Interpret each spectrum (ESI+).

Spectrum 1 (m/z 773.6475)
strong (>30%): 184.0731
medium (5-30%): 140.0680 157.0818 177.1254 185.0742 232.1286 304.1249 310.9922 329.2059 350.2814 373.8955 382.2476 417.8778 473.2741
Tentatively the lipid SM 39:1;O2 (C44H89N2O6P, [M+H]+). It comes off at 9.8 min.
Peak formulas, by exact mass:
- 177.1254 = C12H17O+
- 184.0731 = C5H15NO4P+
- 382.2476 = C21H37NO3P+

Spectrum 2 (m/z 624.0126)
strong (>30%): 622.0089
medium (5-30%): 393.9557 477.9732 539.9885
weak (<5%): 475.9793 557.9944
Likely inorganic or metal-containing ion. It comes off at 13.6 min.

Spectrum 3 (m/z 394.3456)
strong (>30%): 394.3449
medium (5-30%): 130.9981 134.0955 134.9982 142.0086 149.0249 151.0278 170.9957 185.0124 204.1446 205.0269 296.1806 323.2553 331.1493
Tentative composition C28H44N+. The call may need more than this one scan. It comes off at 11.8 min.

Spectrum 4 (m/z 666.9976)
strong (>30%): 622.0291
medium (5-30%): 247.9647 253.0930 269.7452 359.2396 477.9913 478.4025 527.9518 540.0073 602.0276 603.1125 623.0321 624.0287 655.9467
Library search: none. No formula scored well. It comes off at 0.9 min.

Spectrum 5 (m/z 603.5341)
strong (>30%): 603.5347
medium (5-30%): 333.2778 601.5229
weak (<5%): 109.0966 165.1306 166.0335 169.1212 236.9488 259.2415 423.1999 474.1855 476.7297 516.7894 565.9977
Tentative composition C39H71O4+. It comes off at 12.4 min.

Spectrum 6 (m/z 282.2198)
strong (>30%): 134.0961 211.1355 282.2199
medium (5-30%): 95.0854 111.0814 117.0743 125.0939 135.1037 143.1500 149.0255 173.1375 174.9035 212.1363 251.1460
Tentative composition C20H28N+. A better scan would help confirm this. It comes off at 10.1 min.

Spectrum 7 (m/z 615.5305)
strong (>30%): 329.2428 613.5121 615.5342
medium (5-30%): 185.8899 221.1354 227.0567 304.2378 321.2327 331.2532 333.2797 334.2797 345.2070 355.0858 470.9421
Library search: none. Tentative formulas, best first: C35H71N2O6+ 0.10. It comes off at 11.8 min.

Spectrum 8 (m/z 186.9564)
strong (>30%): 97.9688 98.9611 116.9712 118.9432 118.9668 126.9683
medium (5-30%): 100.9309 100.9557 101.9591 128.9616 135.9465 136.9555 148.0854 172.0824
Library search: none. No formula scored well. Neutral losses: C3H2O3 to 100.9557. It comes off at 16.5 min.

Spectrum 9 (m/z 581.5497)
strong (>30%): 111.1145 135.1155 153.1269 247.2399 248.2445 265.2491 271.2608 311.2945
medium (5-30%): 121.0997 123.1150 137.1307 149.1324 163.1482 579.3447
Tentative composition C37H73O4+. It comes off at 12.5 min.

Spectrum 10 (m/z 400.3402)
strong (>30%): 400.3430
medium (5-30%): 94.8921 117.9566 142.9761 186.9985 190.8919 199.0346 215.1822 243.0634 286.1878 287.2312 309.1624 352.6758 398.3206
Tentative composition C23H46NO4+. Some main peaks are unassigned, so the spectrum may be mixed. It comes off at 13.8 min.

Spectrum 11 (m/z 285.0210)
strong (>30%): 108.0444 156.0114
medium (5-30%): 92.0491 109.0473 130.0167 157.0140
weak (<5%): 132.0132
Tentatively Sulfachloropyridazine, Nc1ccc(S(=O)(=O)Nc2ccc(Cl)nn2)cc1 (C10H9ClN4O2S, [M+H]+). It comes off at 2.7 min.
Peak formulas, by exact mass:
- 92.0491 = C6H6N+ loss of C4H4ClN3O2S
- 108.0444 = C6H6NO+ loss of C4H4ClN3OS
- 130.0167 = C4H5ClN3+ loss of C6H5NO2S
- 156.0114 = C6H6NO2S+ loss of C4H4ClN3
Possible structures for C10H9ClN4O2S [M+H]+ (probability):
- 0.50 Sulfachloropyridazine, Nc1ccc(S(=O)(=O)Nc2ccc(Cl)nn2)cc1
- 0.04 Sulfaclozine, Nc1ccc(S(=O)(=O)Nc2cncc(Cl)n2)cc1
- 0.46 none of these

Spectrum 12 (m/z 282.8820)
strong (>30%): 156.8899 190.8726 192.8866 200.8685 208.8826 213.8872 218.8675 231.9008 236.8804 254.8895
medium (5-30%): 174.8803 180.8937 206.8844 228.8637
Likely inorganic or metal-containing ion. A better scan would help confirm this. It comes off at 16.5 min.

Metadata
Species: Homo sapiens
MS platform: maXis
Sample metadata: blank injection
Clinical group: inflammatory bowel disease
Material: stool
Method: C18 LC-MS/MS, positive mode, maXis
Study: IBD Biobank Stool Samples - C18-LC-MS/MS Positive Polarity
